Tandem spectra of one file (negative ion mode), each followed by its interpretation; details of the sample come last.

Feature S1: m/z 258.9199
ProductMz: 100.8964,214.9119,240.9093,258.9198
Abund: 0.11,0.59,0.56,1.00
Reads as inorganic or metal-containing ion. A better scan would help confirm this. Confidence 0.78. Retention 24.2 min. CE 35.

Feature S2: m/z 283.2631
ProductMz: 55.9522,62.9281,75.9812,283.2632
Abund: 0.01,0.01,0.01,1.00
Composition C18H35O2-; not identified further. Retention 24.3 min. CE 35.

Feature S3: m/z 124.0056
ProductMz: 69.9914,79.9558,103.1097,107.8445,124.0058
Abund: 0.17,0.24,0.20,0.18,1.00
Reads as inorganic or metal-containing ion. A better scan would help confirm this. Confidence 0.78. The spectrum may be mixed. Retention 23.7 min. CE 35.

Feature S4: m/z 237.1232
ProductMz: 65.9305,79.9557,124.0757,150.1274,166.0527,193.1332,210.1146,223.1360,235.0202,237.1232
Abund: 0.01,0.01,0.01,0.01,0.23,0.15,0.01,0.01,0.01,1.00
Ion formula probably C12H17N2O3-. A better scan would help confirm this. Retention 23.8 min. CE 35.

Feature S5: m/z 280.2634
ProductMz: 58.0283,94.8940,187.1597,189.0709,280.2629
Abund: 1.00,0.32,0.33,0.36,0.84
Ion formula probably C18H34NO-. Much of the strong signal is not assigned to this ion. Retention 24.1 min. CE 35.

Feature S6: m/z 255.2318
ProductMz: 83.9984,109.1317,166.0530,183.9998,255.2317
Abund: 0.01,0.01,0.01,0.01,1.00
Composition C16H31O2-; not identified further. Retention 24.4 min. CE 35.

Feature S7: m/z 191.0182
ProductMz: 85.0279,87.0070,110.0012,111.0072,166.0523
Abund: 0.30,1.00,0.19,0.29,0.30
Composition C6H7O7-; not identified further. A better scan would help confirm this. Much of the strong signal is not assigned to this ion. Retention 24.0 min. CE 35.

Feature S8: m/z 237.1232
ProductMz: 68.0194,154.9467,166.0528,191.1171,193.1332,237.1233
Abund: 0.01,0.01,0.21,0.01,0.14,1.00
Ion formula probably C12H17N2O3-. A better scan would help confirm this. Retention 24.3 min. CE 35.

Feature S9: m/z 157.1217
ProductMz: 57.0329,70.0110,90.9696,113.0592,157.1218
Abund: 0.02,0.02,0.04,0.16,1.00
Ion formula probably C9H17O2-. A better scan would help confirm this. Retention 24.4 min. CE 35.

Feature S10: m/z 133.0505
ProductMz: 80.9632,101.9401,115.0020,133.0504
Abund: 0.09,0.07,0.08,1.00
Ion formula probably C5H9O4-. Retention 24.1 min. CE 35.

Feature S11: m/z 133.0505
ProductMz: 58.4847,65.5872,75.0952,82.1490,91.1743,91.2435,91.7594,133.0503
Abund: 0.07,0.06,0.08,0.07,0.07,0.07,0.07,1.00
Composition C5H9O4-; not identified further. A better scan would help confirm this. Retention 23.6 min. CE 35.

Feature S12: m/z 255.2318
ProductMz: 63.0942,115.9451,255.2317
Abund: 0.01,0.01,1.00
Composition C16H31O2-; not identified further. A better scan would help confirm this. Retention 23.9 min. CE 35.

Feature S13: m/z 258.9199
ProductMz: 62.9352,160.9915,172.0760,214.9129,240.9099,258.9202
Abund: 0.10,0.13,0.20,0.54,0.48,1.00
Reads as inorganic or metal-containing ion. A better scan would help confirm this. Confidence 0.78. Retention 23.8 min. CE 35.

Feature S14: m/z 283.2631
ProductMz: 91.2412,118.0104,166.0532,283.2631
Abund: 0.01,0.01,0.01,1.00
Composition C18H35O2-; not identified further. A better scan would help confirm this. Retention 23.8 min. CE 35.

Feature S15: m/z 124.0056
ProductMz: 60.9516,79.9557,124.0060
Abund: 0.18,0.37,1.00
Reads as inorganic or metal-containing ion. Confidence 0.80. Retention 24.1 min. CE 35.

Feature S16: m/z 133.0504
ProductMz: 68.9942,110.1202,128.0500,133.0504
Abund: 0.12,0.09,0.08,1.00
Ion formula probably C5H9O4-. Retention 24.5 min. CE 35.

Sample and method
Organism: Mus musculus
Acquired on: Thermo Q Exactive Orbitrap
Run details: time: embryonic day 12; material: fetal brain; treatment: 13C-glucose infusion of dam for 3 hours; health: normal pregnancy (euglycemic); genotype: wild type dam; chromatography: HILIC; SeQuant ZIC-HILIC (150 x 2.1mm,5um)
Project: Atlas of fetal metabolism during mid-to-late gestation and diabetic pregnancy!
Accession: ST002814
